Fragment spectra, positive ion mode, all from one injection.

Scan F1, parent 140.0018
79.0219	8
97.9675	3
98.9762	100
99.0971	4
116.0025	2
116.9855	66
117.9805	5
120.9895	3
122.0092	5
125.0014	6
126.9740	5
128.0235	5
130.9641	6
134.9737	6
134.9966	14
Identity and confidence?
Reads as inorganic or metal-containing ion. Confidence 0.80. Elutes at 885 s.

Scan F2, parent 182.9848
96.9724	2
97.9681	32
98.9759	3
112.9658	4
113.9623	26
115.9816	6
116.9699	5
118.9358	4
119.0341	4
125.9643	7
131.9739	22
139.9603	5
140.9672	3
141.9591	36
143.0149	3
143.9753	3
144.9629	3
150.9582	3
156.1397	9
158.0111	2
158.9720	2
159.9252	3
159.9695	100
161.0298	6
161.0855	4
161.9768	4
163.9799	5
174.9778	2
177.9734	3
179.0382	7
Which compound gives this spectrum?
Reads as inorganic or metal-containing ion. Confidence 0.80. Elutes at 885 s.

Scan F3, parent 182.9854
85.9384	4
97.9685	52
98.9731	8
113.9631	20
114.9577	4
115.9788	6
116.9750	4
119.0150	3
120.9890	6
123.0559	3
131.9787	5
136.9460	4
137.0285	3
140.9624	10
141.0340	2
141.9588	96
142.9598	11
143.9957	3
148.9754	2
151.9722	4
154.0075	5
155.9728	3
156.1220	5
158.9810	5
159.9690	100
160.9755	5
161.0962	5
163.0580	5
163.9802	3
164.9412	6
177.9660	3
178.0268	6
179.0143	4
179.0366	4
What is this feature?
Reads as inorganic or metal-containing ion. Confidence 0.80. Elutes at 886 s.

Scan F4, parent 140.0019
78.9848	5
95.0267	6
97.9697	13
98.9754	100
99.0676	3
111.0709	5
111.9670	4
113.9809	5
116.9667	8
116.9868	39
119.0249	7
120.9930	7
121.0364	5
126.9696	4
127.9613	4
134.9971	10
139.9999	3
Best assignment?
Reads as inorganic or metal-containing ion. Confidence 0.80. Elutes at 886 s.

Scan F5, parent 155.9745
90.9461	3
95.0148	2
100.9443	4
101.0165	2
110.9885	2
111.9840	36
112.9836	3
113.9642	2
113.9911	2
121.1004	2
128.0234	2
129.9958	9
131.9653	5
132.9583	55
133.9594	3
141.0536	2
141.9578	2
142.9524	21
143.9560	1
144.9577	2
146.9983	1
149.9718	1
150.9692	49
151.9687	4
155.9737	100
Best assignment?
Reads as inorganic or metal-containing ion. Confidence 0.80. Elutes at 887 s.

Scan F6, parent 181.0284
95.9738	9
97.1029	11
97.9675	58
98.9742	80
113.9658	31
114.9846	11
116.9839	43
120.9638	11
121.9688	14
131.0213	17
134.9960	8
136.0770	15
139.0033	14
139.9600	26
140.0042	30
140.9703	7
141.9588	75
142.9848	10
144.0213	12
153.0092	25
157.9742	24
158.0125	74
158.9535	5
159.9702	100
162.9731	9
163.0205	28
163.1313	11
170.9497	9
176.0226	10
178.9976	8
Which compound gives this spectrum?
Reads as inorganic or metal-containing ion. This scan alone may not settle the call. Confidence 0.78. Elutes at 887 s.

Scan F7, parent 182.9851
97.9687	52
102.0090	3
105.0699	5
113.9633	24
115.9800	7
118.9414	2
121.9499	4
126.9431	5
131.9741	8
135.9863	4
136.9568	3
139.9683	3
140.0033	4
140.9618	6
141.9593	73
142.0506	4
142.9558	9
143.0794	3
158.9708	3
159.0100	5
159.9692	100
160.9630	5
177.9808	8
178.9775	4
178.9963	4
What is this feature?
Reads as inorganic or metal-containing ion. Confidence 0.80. Elutes at 887 s.

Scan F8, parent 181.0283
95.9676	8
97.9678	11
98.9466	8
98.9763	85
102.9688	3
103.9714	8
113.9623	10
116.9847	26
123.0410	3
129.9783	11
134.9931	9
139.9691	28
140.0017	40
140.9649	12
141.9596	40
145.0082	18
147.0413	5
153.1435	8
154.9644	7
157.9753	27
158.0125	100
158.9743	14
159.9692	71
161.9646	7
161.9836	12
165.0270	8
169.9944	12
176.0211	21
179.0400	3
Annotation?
Reads as inorganic or metal-containing ion. This scan alone may not settle the call. Confidence 0.78. Elutes at 888 s.

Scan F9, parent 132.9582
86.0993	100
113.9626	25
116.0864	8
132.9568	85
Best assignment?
Reads as iron adduct ion (FeC2H5O3+). This scan alone may not settle the call. Confidence 0.91. Elutes at 888 s.

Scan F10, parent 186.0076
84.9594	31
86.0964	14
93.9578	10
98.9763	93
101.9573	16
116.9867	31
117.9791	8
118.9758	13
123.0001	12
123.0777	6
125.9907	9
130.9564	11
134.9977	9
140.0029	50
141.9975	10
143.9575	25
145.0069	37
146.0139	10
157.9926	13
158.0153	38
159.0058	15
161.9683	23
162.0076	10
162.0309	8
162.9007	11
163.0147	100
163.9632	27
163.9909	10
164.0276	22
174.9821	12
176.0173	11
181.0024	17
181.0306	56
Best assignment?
Precursor loses CH2O2 to 140.0029. Elutes at 889 s.

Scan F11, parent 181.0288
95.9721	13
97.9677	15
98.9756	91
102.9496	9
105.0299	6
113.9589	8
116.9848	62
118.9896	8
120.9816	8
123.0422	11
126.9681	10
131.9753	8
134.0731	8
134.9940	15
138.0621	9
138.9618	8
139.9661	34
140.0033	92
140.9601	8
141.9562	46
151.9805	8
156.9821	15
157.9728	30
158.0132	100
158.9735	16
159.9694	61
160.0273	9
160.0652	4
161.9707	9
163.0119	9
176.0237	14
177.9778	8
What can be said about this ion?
Reads as inorganic or metal-containing ion. Confidence 0.80. Elutes at 890 s.

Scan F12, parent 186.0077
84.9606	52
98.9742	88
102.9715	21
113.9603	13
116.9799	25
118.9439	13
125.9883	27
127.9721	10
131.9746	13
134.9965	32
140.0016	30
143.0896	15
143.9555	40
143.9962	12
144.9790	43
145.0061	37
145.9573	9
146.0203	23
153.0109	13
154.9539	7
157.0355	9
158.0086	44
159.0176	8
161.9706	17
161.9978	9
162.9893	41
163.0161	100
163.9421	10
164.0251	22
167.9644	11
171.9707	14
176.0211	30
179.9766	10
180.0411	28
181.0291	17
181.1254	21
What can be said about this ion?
Precursor loses C2H2O to 143.9962, CH2O2 to 140.0016, 3 H2O to 131.9746. Elutes at 890 s.

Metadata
Acquired on: maXis
Run type: blank
Project: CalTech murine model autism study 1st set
